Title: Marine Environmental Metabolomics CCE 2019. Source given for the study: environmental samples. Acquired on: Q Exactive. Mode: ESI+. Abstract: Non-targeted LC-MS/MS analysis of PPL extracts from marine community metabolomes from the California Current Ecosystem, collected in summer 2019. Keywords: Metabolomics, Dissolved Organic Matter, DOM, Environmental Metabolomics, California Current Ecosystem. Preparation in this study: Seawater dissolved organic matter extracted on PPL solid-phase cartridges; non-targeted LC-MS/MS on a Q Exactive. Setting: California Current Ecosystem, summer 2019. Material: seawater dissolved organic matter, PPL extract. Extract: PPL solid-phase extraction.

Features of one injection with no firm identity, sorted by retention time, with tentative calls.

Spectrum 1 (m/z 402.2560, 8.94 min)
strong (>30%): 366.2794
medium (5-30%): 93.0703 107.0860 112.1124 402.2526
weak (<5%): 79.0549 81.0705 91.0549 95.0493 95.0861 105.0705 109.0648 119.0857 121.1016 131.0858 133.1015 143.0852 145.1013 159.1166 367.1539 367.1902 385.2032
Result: Ion formula probably C25H37ClNO+.
Peak formulas, by exact mass: 402.2526 = C25H37ClNO+ (precursor); 366.2794 = C25H36NO+ (HCl lost); 112.1124 = C7H14N+; 107.0860 = C8H11+; 93.0703 = C7H9+

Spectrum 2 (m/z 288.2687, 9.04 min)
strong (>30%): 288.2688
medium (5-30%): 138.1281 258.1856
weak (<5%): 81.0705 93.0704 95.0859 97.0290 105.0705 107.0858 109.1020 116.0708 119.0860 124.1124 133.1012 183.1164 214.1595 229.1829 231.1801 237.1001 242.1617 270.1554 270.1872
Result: Ion formula probably C20H34N+.

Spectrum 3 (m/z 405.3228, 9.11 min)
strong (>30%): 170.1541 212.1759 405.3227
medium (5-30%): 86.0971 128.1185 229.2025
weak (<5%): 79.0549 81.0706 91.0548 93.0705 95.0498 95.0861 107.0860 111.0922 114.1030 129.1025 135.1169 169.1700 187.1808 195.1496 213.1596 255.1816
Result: C23H41N4O2+; most likely C23H40N4O2 as [M+H]+. No structure assigned.
Peak formulas, by exact mass: 405.3227 = C23H41N4O2+ (precursor); 255.1816 = C12H23N4O2+; 229.2025 = C11H25N4O+; 212.1759 = C11H22N3O+; 195.1496 = C11H19N2O+; 187.1808 = C10H23N2O+; 170.1541 = C10H20NO+; 169.1700 = C10H21N2+; 129.1025 = C6H13N2O+; 128.1185 = C6H14N3+; 93.0705 = C7H9+; 86.0971 = C5H12N+; 81.0706 = C6H9+
